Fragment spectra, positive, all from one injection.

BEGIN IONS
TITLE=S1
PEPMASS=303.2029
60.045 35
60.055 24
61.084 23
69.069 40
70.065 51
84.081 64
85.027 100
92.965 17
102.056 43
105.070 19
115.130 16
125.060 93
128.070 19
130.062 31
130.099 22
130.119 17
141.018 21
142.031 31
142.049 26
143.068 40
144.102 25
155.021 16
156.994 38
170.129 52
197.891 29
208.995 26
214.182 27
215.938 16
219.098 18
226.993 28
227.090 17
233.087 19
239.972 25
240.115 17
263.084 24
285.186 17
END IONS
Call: Tentative formulas, best first: C13H27N4O4+, score 0.10. Low-mass fragments fit 142.049 C6H8NO3+, 105.070 C8H9+, 84.081 C5H10N+, 70.065 C4H8N+, 69.069 C5H9+, 60.045 C2H6NO+.

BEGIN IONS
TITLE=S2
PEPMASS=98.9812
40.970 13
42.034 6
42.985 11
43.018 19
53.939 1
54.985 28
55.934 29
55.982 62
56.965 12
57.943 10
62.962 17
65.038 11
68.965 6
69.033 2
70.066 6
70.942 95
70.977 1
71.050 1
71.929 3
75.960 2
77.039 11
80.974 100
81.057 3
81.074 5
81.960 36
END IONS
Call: Likely inorganic or metal-containing ion.

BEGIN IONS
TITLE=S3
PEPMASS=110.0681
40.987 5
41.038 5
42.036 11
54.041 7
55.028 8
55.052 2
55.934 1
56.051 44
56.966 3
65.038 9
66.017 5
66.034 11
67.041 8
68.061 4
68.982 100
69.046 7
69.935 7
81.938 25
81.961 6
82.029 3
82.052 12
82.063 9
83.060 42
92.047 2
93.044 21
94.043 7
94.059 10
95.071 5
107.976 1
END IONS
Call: Low-mass fragments fit 41.038 C3H5+.

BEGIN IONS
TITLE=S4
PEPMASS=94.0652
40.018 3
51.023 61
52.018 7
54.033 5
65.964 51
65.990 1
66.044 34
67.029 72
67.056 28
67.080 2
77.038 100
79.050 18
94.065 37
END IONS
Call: The ion is C6H8N+. This scan alone may not settle the call.

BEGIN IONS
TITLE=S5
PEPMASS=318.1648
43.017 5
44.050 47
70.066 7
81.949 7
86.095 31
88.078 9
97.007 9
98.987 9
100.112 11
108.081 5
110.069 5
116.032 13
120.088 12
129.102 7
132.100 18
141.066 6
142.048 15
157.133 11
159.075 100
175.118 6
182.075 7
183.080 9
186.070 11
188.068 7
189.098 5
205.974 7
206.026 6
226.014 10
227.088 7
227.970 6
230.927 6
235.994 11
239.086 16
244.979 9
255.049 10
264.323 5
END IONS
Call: Low-mass fragments fit 108.081 C7H10N+, 100.112 C6H14N+, 86.095 C5H12N+, 70.066 C4H8N+, 44.050 C2H6N+, 43.017 C2H3O+.

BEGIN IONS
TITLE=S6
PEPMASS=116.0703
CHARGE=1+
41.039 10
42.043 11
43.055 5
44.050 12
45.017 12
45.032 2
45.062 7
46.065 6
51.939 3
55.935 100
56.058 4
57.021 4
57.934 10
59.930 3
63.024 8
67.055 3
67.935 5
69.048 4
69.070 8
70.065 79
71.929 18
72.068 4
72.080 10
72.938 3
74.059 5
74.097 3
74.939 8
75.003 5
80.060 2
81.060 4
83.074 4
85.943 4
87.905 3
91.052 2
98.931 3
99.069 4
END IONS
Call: Peaks explained: 70.065 C4H8N+, 44.050 C2H6N+. The ion is C5H10NO2+. Some main peaks are unassigned, so the spectrum may be mixed.

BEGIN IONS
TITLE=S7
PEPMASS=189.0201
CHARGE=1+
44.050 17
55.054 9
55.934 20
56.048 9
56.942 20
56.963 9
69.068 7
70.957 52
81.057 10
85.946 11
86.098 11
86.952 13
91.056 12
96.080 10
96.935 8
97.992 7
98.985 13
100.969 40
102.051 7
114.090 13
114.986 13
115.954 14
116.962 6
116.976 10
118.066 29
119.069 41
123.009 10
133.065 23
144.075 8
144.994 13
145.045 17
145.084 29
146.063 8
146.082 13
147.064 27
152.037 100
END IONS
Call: Low-mass fragments fit 55.054 C4H7+, 44.050 C2H6N+.

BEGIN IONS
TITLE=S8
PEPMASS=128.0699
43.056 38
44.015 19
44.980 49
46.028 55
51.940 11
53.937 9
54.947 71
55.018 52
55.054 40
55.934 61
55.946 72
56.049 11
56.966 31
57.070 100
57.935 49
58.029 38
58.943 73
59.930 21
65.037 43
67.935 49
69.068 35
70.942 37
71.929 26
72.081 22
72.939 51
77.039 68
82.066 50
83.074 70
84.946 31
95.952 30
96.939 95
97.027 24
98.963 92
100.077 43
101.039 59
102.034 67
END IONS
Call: Ion formula probably C6H10NO2+. The call may need more than this one scan. Some main peaks are unassigned, so the spectrum may be mixed.

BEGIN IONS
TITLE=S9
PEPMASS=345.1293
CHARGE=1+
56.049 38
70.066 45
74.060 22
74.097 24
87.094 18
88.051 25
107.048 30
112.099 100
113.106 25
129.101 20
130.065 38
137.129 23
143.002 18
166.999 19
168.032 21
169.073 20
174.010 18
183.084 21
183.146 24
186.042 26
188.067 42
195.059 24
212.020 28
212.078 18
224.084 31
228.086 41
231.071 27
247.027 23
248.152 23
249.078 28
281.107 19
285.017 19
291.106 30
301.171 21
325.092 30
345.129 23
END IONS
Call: Low-mass fragments fit 130.065 C9H8N+, 74.097 C4H12N+, 74.060 C3H8NO+, 56.049 C3H6N+.

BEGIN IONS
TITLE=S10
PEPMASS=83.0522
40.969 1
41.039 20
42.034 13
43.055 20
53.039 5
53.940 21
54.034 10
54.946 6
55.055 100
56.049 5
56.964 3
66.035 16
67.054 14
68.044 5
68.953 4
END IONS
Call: Unknown.

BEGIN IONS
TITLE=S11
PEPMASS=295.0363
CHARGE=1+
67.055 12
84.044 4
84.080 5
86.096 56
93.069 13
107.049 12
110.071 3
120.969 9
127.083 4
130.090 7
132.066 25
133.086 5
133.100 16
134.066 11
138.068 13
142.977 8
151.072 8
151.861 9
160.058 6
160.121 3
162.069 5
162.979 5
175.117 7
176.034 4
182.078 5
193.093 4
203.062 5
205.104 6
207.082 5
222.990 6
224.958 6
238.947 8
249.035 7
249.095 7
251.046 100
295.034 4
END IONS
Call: Precursor loses CO2 to 251.046. Low-mass fragments fit 132.066 C5H10NO3+, 86.096 C5H12N+, 84.080 C5H10N+, 67.055 C5H7+.

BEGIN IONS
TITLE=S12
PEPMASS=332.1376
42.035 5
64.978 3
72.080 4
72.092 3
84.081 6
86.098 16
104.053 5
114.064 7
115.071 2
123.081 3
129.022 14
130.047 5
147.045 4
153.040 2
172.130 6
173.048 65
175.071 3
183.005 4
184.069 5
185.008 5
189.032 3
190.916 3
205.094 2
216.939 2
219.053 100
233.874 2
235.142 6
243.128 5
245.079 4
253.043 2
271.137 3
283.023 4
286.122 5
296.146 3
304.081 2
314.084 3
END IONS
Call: Low-mass fragments fit 86.098 C5H12N+, 84.081 C5H10N+.

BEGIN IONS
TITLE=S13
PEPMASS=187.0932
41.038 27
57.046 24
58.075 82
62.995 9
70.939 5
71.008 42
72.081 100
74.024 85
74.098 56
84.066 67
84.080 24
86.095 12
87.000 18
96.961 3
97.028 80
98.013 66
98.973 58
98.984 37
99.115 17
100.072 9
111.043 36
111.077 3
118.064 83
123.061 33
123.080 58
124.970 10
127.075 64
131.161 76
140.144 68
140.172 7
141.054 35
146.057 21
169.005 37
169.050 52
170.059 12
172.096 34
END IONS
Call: Low-mass fragments fit 84.080 C5H10N+.

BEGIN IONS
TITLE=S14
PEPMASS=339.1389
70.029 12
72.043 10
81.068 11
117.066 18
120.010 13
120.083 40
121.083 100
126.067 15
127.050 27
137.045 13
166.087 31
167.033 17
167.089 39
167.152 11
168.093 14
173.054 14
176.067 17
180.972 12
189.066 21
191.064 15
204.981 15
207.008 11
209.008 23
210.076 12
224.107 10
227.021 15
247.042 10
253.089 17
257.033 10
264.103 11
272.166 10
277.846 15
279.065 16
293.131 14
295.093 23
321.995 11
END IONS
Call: Low-mass fragments fit 173.054 C6H9N2O4+, 166.087 C9H12NO2+, 72.043 C3H6NO+, 70.029 C3H4NO+.

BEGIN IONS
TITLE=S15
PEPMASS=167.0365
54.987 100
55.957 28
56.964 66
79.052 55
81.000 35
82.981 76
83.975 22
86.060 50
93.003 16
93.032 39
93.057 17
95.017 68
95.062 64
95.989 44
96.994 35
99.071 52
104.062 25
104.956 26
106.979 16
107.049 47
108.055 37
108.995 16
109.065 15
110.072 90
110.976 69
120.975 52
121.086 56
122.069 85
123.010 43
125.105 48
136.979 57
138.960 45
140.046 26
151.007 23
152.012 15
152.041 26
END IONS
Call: Low-mass fragments fit 108.055 C5H6N3+.

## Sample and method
Sample origin: Homo sapiens
Instrument: 6545 Q-TOF LC/MS
Study: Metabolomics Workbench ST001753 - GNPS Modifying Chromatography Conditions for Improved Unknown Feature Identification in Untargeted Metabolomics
